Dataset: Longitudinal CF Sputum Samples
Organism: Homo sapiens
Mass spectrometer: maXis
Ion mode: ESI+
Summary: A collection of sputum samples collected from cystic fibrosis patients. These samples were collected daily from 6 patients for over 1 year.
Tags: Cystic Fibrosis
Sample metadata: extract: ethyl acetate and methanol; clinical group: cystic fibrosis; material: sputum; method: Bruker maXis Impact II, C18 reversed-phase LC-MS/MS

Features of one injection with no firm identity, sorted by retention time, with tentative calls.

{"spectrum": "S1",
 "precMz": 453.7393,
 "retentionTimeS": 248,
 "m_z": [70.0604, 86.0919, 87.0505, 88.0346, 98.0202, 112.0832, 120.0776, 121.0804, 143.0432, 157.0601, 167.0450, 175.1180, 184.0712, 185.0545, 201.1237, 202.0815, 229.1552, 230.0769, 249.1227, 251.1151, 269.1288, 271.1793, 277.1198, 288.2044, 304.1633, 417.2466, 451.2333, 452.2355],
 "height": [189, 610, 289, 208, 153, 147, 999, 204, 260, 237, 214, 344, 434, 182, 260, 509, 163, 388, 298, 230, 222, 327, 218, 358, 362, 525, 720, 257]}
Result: Small ions: 157.0601 C6H9N2O3+.

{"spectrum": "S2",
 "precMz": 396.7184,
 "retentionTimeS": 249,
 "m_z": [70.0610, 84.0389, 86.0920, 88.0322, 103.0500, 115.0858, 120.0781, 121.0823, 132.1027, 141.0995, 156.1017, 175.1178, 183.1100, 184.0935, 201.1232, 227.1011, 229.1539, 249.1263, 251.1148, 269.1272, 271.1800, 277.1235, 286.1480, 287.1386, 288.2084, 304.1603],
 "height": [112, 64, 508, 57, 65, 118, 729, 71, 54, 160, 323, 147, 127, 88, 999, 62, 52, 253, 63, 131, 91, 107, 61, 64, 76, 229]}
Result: Small ions: 132.1027 C6H14NO2+, 115.0858 C5H11N2O+, 103.0500 C3H7N2O2+.

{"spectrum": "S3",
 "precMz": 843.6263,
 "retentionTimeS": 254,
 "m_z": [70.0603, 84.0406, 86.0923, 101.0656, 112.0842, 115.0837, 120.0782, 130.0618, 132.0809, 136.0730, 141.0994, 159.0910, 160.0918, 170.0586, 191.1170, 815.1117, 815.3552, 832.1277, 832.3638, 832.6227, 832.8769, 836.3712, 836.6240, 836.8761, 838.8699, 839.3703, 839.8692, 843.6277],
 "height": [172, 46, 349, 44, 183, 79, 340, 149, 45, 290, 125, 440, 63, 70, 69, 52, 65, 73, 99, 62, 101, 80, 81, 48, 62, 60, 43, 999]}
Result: Small ions: 159.0910 C10H11N2+, 132.0809 C9H10N+. Commonly read as 159.0910 (tryptophan immonium), though other structures fit.

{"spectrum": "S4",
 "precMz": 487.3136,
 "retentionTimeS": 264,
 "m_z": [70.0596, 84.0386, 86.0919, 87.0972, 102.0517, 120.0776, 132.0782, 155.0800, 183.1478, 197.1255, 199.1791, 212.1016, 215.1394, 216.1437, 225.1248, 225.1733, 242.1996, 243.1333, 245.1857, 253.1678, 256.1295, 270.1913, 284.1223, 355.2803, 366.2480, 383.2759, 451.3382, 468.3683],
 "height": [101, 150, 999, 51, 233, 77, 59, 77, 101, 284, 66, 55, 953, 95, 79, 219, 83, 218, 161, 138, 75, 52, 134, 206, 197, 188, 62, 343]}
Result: C23H43N4O7+; most likely C23H42N4O7 as [M+H]+. No structure assigned.

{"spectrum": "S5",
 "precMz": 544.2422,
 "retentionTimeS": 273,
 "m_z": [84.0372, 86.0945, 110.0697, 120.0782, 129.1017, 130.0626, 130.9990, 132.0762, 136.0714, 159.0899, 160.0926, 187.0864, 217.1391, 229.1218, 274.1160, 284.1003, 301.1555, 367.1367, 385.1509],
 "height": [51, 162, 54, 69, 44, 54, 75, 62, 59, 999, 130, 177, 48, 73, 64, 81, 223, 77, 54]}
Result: Ion formula probably C26H34N5O8+.

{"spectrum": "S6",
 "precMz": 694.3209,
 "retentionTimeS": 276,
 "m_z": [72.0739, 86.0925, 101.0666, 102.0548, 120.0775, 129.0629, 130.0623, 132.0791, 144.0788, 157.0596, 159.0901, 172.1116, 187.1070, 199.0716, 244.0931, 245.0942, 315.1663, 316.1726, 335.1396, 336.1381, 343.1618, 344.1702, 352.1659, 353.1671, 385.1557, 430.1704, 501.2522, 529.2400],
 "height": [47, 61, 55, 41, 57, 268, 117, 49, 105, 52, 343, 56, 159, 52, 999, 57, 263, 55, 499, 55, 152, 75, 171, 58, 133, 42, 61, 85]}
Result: C34H44N7O9+; most likely C34H43N7O9 as [M+H]+. No structure assigned.
Peak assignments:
  102.0548 = C4H8NO2+
  120.0775 = C3H10N3O2+
  172.1116 = C12H14N+
  187.1070 = C8H15N2O3+
  335.1396 = C20H19N2O3+
  343.1618 = C14H23N4O6+
  352.1659 = C20H22N3O3+
  385.1557 = C24H21N2O3+
  430.1704 = C20H24N5O6+

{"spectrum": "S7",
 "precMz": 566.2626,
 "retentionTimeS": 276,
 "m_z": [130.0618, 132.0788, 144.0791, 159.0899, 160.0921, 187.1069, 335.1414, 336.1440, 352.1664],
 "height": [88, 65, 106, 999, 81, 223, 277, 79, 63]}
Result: C29H36N5O7+; most likely C29H35N5O7 as [M+H]+. No structure assigned.

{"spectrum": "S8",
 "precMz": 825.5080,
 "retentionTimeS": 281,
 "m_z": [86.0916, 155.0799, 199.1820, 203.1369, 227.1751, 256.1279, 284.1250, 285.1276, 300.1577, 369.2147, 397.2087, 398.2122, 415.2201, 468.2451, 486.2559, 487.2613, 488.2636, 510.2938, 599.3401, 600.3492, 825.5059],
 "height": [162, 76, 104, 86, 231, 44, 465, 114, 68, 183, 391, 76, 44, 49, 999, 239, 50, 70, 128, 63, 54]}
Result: Ion formula probably C39H69N8O11+.
Peak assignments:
  227.1751 = C12H23N2O2+
  256.1279 = C11H18N3O4+
  486.2559 = C21H36N5O8+
  510.2938 = C24H40N5O7+
  825.5059 = C39H69N8O11+ (precursor)

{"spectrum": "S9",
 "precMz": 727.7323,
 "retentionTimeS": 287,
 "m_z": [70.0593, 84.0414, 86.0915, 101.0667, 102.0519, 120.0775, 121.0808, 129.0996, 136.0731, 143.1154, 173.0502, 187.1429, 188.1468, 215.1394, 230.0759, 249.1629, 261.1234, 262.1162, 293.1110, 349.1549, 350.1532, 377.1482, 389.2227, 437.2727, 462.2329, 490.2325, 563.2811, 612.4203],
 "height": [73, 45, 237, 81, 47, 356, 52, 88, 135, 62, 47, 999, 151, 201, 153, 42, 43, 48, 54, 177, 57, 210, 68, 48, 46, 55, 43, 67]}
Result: Candidate ion formulas, none certain: C45H95N2O4+ (52% of fragment height).

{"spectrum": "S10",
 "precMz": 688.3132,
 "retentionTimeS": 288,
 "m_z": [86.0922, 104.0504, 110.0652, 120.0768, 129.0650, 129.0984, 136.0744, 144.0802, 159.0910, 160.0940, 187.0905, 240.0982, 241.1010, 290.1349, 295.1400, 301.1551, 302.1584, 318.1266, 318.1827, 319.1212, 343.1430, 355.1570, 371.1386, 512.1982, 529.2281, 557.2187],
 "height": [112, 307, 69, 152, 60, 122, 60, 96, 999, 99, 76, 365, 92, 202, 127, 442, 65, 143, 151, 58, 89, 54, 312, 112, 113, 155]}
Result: Small ions: 159.0910 C10H11N2+, 144.0802 C10H10N+, 129.0650 C5H9N2O2+. Commonly read as 159.0910 (tryptophan immonium), though other structures fit.

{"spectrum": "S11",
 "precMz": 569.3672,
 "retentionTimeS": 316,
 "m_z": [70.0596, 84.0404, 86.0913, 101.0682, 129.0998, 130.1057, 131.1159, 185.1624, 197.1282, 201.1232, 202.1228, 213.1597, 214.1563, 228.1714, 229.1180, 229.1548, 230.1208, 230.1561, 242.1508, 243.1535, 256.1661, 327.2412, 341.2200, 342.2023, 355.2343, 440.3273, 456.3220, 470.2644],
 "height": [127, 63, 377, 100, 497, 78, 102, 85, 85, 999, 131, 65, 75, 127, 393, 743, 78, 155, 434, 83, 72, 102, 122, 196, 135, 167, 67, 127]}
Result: C27H49N6O7+; most likely C27H48N6O7 as [M+H]+. No structure assigned.
Peak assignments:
  197.1282 = C10H17N2O2+
  201.1232 = C9H17N2O3+
  202.1228 = C13H16NO+
  213.1597 = C11H21N2O2+
  228.1714 = C11H22N3O2+
  229.1548 = C11H21N2O3+
  256.1661 = C12H22N3O3+
  342.2023 = C16H28N3O5+
  355.2343 = C17H31N4O4+
  440.3273 = C25H40N6O+•

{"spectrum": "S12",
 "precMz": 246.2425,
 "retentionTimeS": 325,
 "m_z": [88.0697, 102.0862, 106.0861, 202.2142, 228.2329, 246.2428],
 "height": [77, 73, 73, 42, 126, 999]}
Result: The ion is C14H32NO2+. This scan alone may not settle the call.
Possible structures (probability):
  Myristic acid, CCCCCCCCCCCCCC(=O)O as [M+NH4]+ (0.30)
  2-[decyl(2-hydroxyethyl)amino]ethanol, CCCCCCCCCCN(CCO)CCO as [M+H]+ (0.05)
  Methyl tridecanoate, CCCCCCCCCCCCC(=O)OC as [M+NH4]+ (0.04)
  something else (0.61)
Peak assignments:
  106.0861 = C4H12NO2+
  228.2329 = C14H30NO+ (loss of H2O)
  246.2428 = C14H32NO2+ (precursor)

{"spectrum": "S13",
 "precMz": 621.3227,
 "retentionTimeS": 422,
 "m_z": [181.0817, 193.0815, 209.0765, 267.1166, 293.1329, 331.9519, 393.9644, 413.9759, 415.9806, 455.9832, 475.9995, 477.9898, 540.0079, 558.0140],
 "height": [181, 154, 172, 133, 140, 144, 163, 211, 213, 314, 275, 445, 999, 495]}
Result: Ion formula probably C29H45N6O9+. This scan alone may not settle the call. Some main peaks are unassigned, so the spectrum may be mixed.

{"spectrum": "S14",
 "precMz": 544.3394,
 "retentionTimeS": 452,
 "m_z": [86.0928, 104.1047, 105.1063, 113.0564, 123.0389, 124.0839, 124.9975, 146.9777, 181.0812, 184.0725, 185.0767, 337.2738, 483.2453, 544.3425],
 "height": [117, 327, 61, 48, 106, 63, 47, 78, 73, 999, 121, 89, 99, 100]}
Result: Ion formula probably C26H52NNaO7P+. Another ion of the same compound would help confirm this.
Peak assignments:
  113.0564 = C4H10NaO2+
  337.2738 = C21H37O3+
  544.3425 = C26H52NNaO7P+ (precursor)

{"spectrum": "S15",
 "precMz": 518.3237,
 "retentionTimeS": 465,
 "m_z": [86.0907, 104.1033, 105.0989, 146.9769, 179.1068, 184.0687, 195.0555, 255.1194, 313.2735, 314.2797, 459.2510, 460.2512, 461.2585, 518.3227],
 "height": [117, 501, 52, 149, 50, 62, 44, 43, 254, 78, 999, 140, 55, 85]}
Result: The ion is C24H50NNaO7P+.

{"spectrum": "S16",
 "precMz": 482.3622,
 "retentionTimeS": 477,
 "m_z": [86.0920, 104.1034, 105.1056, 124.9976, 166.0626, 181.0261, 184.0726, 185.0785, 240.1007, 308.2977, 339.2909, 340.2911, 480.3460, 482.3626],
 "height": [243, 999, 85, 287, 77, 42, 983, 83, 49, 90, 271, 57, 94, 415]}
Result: The ion is C24H53NO6P+. This scan alone may not settle the call.

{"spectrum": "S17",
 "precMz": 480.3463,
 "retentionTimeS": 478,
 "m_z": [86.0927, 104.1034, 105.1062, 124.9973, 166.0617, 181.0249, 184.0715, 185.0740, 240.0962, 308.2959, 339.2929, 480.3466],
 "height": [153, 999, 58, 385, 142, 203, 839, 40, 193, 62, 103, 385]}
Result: The ion is C24H51NO6P+. This scan alone may not settle the call. Some main peaks are unassigned, so the spectrum may be mixed.

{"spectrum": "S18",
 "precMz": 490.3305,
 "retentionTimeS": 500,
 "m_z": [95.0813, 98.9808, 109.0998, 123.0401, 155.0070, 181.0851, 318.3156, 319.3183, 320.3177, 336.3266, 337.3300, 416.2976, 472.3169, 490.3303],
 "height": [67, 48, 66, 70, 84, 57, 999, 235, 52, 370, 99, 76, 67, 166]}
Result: A weak lead: LPE O-20:3, C25H48NO6P, [M+H]+. This scan alone may not settle the call.
Peak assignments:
  181.0851 = C10H13O3+
  318.3156 = C22H40N+
  336.3266 = C22H42NO+
  472.3169 = C25H47NO5P+ (loss of H2O)
  490.3303 = C25H49NO6P+ (precursor)

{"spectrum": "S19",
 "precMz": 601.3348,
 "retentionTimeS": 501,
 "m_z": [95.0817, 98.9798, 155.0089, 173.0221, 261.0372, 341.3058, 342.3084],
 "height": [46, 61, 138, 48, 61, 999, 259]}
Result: A weak lead: PI O-18:0, C27H53O12P, [M+H]+. Another ion of the same compound would help confirm this.
Peak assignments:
  261.0372 = C6H14O9P+
  341.3058 = C21H41O3+
